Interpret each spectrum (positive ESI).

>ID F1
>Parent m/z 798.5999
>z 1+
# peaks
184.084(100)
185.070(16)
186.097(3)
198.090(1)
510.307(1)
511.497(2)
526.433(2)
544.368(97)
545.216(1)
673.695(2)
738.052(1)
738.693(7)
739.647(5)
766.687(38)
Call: Tentative composition C45H85NO8P+. A better scan would help confirm this. Some main peaks are unassigned, so the spectrum may be mixed. It comes off at 1160 s.

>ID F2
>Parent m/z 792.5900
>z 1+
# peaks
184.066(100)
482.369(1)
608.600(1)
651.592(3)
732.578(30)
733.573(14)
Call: Tentative composition C46H83NO7P+. A better scan would help confirm this. It comes off at 1167 s.

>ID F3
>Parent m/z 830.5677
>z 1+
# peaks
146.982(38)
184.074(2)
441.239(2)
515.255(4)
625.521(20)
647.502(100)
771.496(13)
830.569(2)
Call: Likely formula C46H82NO8P ([M+Na]+, ion C46H82NNaO8P+). Class: Glycerophospholipids. (p = 0.78). It comes off at 1177 s.
Annotated peaks: 830.569 precursor; 771.496 C43H73NaO8P+ (C3H9N lost); 625.521 C41H69O4+; 146.982 C2H5NaO4P+

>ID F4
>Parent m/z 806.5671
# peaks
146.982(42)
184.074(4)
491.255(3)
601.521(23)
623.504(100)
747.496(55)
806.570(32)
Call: Likely the lipid PC 36:3 (C44H82NO8P, [M+Na]+). (p = 0.84). It comes off at 1178 s.
Annotated peaks: 806.570 precursor; 747.496 C41H73NaO8P+ (C3H9N lost); 601.521 C39H69O4+; 146.982 C2H5NaO4P+

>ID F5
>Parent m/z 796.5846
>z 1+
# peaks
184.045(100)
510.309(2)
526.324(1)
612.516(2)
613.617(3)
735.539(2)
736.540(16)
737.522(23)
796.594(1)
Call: Tentative composition C45H83NO8P+. A better scan would help confirm this. It comes off at 1179 s.

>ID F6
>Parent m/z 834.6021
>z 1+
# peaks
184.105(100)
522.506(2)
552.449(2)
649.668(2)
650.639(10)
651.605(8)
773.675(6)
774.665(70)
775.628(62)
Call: Tentative composition C48H85NO8P+. Some main peaks are unassigned, so the spectrum may be mixed. It comes off at 1183 s.

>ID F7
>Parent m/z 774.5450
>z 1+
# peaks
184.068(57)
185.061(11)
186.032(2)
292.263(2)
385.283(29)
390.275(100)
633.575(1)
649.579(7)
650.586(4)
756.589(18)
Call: Tentative composition C45H77NO7P+. It comes off at 1192 s.

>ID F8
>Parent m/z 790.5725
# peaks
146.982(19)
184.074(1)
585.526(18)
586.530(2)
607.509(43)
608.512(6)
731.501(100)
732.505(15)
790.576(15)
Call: Likely formula C44H82NO7P ([M+Na]+, ion C44H82NNaO7P+). (p = 0.74). It comes off at 1196 s.
Annotated peaks: 790.576 precursor; 731.501 C41H73NaO7P+ (C3H9N lost); 585.526 C39H69O3+; 146.982 C2H5NaO4P+

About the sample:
Organism or sample type: Homo sapiens
Mass spectrometer: LTQ Velos ETD
Material: blood plasma
Method: LC-MS/MS lipidomics positive mode
Clinical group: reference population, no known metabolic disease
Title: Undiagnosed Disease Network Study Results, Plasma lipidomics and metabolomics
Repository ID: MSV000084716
